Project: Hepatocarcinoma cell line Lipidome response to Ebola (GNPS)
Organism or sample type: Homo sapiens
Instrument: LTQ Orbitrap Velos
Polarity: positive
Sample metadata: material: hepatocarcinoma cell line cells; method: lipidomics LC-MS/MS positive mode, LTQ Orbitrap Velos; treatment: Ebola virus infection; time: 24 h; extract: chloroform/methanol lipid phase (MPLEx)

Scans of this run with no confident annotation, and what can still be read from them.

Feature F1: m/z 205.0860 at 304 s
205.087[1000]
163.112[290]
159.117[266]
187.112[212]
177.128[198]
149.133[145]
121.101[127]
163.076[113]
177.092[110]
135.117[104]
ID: Best ion formula, uncertain: C12H13O3+. A better scan would help confirm this.

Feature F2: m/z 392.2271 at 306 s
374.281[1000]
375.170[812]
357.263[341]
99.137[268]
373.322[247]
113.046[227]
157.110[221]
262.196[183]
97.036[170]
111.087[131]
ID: Best ion formula, uncertain: C18H34NO8+. A better scan would help confirm this. Some main peaks are unassigned, so the spectrum may be mixed.

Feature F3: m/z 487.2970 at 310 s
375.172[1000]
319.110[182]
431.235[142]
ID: Tentatively CC(C)(C)c1cc2c(c(C(C)(C)C)c1)OP(=O)(O)Oc1c(cc(C(C)(C)C)cc1C(C)(C)C)C2 (C29H43O4P, [M+H]+). Estimated probability 0.54.
Chance of each structure for C29H43O4P [M+H]+: CC(C)(C)c1cc2c(c(C(C)(C)C)c1)OP(=O)(O)Oc1c(cc(C(C)(C)C)cc1C(C)(C)C)C2 (54%) | CC(C)(C)c1ccc2c(C(C)(C)C)c1Cc1c(C(C)(C)C)ccc(c1C(C)(C)C)OP(=O)(O)O2 (4%) | COP1(=O)Oc2c(cc(C(C)(C)C)cc2C(C)(C)C)-c2cc(C(C)(C)C)cc(C(C)(C)C)c2O1 (4%) | CC(C)(C)c1cc2c(c(C(C)(C)C)c1)Cc1c(cc(C(C)(C)C)cc1C(C)(C)C)OP(=O)(O)O2 (4%) | other (34%)
Fragment ions: 319.110 = C17H20O4P+ loss of C12H24 | 375.172 = C21H28O4P+ loss of C8H16 | 431.235 = C25H36O4P+ loss of C4H8

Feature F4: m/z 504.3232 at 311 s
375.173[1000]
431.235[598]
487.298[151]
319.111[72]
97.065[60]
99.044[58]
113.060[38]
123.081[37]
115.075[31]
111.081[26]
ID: Best ion formula, uncertain: C29H47NO4P+. Estimated probability 0.59.
Chance of each structure for C29H43O4P [M+NH4]+: CC(C)(C)c1cc2c(c(C(C)(C)C)c1)OP(=O)(O)Oc1c(cc(C(C)(C)C)cc1C(C)(C)C)C2 (47%) | other (53%)
Fragment ions: 97.065 = C6H9O+ | 319.111 = C17H20O4P+ loss of C12H27N | 375.173 = C21H28O4P+ loss of C8H19N | 431.235 = C25H36O4P+ loss of C4H11N | 487.298 = C29H44O4P+ loss of NH3

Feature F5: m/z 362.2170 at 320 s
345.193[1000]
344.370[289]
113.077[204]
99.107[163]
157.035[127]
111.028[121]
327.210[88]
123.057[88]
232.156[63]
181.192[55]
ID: Ion formula C17H32NO7+; adduct and structure open. A better scan would help confirm this.

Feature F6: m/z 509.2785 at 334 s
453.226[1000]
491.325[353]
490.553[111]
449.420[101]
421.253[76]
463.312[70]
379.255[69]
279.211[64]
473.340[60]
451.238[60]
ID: Ion formula C29H43NaO4P+; adduct and structure open. This ion alone may not settle the call.

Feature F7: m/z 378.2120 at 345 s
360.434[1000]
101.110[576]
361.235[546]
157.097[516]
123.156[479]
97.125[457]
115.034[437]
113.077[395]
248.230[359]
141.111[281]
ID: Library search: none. No confident formula. Low-mass fragments fit 157.097 C7H13N2O2+.

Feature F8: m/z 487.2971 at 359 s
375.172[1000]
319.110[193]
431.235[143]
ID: Tentatively CC(C)(C)c1cc2c(c(C(C)(C)C)c1)OP(=O)(O)Oc1c(cc(C(C)(C)C)cc1C(C)(C)C)C2 (C29H43O4P, [M+H]+). Class: Organic phosphoric acids and derivatives. Estimated probability 0.54.
Chance of each structure for C29H43O4P [M+H]+: CC(C)(C)c1cc2c(c(C(C)(C)C)c1)OP(=O)(O)Oc1c(cc(C(C)(C)C)cc1C(C)(C)C)C2 (54%) | CC(C)(C)c1ccc2c(C(C)(C)C)c1Cc1c(C(C)(C)C)ccc(c1C(C)(C)C)OP(=O)(O)O2 (4%) | COP1(=O)Oc2c(cc(C(C)(C)C)cc2C(C)(C)C)-c2cc(C(C)(C)C)cc(C(C)(C)C)c2O1 (4%) | CC(C)(C)c1cc2c(c(C(C)(C)C)c1)Cc1c(cc(C(C)(C)C)cc1C(C)(C)C)OP(=O)(O)O2 (4%) | other (34%)
Fragment ions: 319.110 = C17H20O4P+ loss of C12H24 | 375.172 = C21H28O4P+ loss of C8H16 | 431.235 = C25H36O4P+ loss of C4H8

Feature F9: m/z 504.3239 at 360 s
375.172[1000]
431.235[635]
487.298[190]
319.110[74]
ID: Best ion formula, uncertain: C29H47NO4P+. Estimated probability 0.59.
Chance of each structure for C29H43O4P [M+NH4]+: CC(C)(C)c1cc2c(c(C(C)(C)C)c1)OP(=O)(O)Oc1c(cc(C(C)(C)C)cc1C(C)(C)C)C2 (47%) | other (53%)
Fragment ions: 319.110 = C17H20O4P+ loss of C12H27N | 375.172 = C21H28O4P+ loss of C8H19N | 431.235 = C25H36O4P+ loss of C4H11N | 487.298 = C29H44O4P+ loss of NH3

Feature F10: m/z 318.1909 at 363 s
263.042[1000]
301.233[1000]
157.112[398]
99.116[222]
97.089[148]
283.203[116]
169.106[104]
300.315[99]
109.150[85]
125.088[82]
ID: Ion formula C15H28NO6+; adduct and structure open. A better scan would help confirm this. Some main peaks are unassigned, so the spectrum may be mixed.

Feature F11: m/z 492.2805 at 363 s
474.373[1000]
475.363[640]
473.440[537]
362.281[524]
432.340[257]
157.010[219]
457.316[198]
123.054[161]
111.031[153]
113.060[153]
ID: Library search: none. No confident formula. Low-mass fragments fit 113.060 C6H9O2+.

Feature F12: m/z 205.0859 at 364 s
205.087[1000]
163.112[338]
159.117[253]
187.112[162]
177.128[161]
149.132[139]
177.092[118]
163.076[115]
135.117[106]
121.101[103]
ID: Best ion formula, uncertain: C12H13O3+. Possibly formed in the source.

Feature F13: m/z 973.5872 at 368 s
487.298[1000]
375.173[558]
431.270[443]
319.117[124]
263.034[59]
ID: Best ion formula, uncertain: C58H87O8P2+. A better scan would help confirm this. Estimated probability 0.82.
Fragment ions: 375.173 = C21H28O4P+ | 487.298 = C29H44O4P+

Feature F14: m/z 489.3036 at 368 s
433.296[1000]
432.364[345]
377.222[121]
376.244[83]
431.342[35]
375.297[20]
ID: Best ion formula, uncertain: C29H44O4P+. The selected precursor is its M+2 isotope peak.

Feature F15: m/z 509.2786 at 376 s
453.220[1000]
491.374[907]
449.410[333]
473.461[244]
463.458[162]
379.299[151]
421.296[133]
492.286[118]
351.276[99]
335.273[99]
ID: Ion formula C29H43NaO4P+; adduct and structure open. This ion alone may not settle the call.

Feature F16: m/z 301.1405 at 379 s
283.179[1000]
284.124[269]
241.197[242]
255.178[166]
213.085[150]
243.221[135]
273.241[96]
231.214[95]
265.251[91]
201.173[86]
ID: Best ion formula, uncertain: C16H22NaO4+. Some main peaks are unassigned, so the spectrum may be mixed.

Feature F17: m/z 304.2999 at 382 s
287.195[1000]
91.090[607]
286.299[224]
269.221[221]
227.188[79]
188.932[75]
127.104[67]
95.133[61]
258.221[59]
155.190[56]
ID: Best ion formula, uncertain: C21H38N+. A better scan would help confirm this. Some main peaks are unassigned, so the spectrum may be mixed.

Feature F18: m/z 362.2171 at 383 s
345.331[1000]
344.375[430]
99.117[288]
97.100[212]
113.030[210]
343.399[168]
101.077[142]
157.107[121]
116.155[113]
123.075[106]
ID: Ion formula C17H32NO7+; adduct and structure open. A better scan would help confirm this. Some main peaks are unassigned, so the spectrum may be mixed.

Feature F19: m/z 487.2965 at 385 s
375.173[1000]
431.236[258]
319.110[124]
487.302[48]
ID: Tentatively CC(C)(C)c1cc2c(c(C(C)(C)C)c1)OP(=O)(O)Oc1c(cc(C(C)(C)C)cc1C(C)(C)C)C2 (C29H43O4P, [M+H]+). Estimated probability 0.52.
Chance of each structure for C29H43O4P [M+H]+: CC(C)(C)c1cc2c(c(C(C)(C)C)c1)OP(=O)(O)Oc1c(cc(C(C)(C)C)cc1C(C)(C)C)C2 (52%) | CC(C)(C)c1ccc2c(C(C)(C)C)c1Cc1c(C(C)(C)C)ccc(c1C(C)(C)C)OP(=O)(O)O2 (4%) | COP1(=O)Oc2c(cc(C(C)(C)C)cc2C(C)(C)C)-c2cc(C(C)(C)C)cc(C(C)(C)C)c2O1 (4%) | CC(C)(C)c1cc2c(c(C(C)(C)C)c1)Cc1c(cc(C(C)(C)C)cc1C(C)(C)C)OP(=O)(O)O2 (4%) | other (36%)
Fragment ions: 319.110 = C17H20O4P+ loss of C12H24 | 375.173 = C21H28O4P+ loss of C8H16 | 431.236 = C25H36O4P+ loss of C4H8 | 487.302 = C29H44O4P+ (precursor)

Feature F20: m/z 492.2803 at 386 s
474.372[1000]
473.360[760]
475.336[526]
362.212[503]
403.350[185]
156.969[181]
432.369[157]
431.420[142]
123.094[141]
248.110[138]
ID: Ion formula C23H42NO10+; adduct and structure open. A better scan would help confirm this. Some main peaks are unassigned, so the spectrum may be mixed.

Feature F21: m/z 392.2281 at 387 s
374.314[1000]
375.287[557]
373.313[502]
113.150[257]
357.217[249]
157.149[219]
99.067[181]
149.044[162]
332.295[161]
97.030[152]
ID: Best ion formula, uncertain: C18H34NO8+. A better scan would help confirm this. Some main peaks are unassigned, so the spectrum may be mixed.

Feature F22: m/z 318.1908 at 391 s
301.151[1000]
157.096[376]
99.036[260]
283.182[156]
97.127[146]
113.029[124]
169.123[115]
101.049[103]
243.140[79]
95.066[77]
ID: Ion formula C15H28NO6+; adduct and structure open. A better scan would help confirm this. Some main peaks are unassigned, so the spectrum may be mixed.

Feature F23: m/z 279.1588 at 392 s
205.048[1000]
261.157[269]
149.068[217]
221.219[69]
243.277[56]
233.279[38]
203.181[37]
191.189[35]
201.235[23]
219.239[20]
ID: Ion formula C16H23O4+; adduct and structure open. A better scan would help confirm this. Some main peaks are unassigned, so the spectrum may be mixed.

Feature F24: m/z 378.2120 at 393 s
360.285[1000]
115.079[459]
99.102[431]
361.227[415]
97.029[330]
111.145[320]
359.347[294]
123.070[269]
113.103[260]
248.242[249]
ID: Best ion formula, uncertain: C17H32NO8+. A better scan would help confirm this. Some main peaks are unassigned, so the spectrum may be mixed.

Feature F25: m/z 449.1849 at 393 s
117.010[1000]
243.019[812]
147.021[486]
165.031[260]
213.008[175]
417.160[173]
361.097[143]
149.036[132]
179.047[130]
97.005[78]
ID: Best ion formula, uncertain: C20H35O7P2+. Estimated probability 0.58.
Fragment ions: 97.005 = CH6O3P+ | 147.021 = C5H8O3P+ | 149.036 = C5H10O3P+ | 165.031 = C5H10O4P+ | 179.047 = C6H12O4P+ | 213.008 = C5H11O5P2+ | 243.019 = C6H13O6P2+ | 361.097 = C15H23O6P2+ loss of C5H12O | 417.160 = C19H31O6P2+ loss of CH4O

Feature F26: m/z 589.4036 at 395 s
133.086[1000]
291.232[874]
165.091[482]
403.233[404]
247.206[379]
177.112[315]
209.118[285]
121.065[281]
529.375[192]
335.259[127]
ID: Likely formula C30H53NO9 ([M+NH4]+, ion C30H57N2O9+). A better scan would help confirm this. Estimated probability 0.72.
Fragment ions: 121.065 = C8H9O+ | 133.086 = C6H13O3+ | 165.091 = C10H13O2+ | 177.112 = C8H17O4+ | 209.118 = C12H17O3+ | 247.206 = C17H27O+ | 291.232 = C19H31O2+ | 335.259 = C21H35O3+ | 403.233 = C20H35O8+ loss of C10H22N2O | 529.375 = C29H53O8+ loss of CH4N2O

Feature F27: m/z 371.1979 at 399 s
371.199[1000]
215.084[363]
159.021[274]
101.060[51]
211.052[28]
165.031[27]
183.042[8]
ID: Reads as metal adduct ion. Estimated probability 0.51.

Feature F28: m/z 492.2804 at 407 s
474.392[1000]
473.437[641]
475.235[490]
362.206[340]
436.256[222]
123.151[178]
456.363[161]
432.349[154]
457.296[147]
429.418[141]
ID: Ion formula C23H42NO10+; adduct and structure open. A better scan would help confirm this. Some main peaks are unassigned, so the spectrum may be mixed.

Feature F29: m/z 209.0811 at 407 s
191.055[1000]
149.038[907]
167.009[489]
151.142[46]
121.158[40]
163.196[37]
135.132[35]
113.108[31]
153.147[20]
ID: Best ion formula, uncertain: C11H13O4+. A better scan would help confirm this. Some main peaks are unassigned, so the spectrum may be mixed.

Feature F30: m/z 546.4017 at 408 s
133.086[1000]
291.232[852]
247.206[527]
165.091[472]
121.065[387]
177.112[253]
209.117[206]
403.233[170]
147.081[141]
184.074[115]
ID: Tentatively CCCCCCCCCc1ccc(OCCOCCOCCOCCOCCOCCOCCO)cc1 or a related isomer (C29H52O8, [M+NH4]+). Estimated probability 0.51.
Chance of each structure for C29H52O8 [M+NH4]+: CCCCCCCCCc1ccc(OCCOCCOCCOCCOCCOCCOCCO)cc1 (21%) | CCCCCCC(C)(C)c1ccc(OCCOCCOCCOCCOCCOCCOCCO)cc1 (17%) | other (62%)
Fragment ions: 121.065 = C8H9O+ | 147.081 = C10H11O+ | 165.091 = C10H13O2+ | 184.074 = C9H12O4+• | 209.117 = C12H17O3+ | 247.206 = C17H27O+ | 291.232 = C19H31O2+ | 403.233 = C20H35O8+ loss of C9H21N
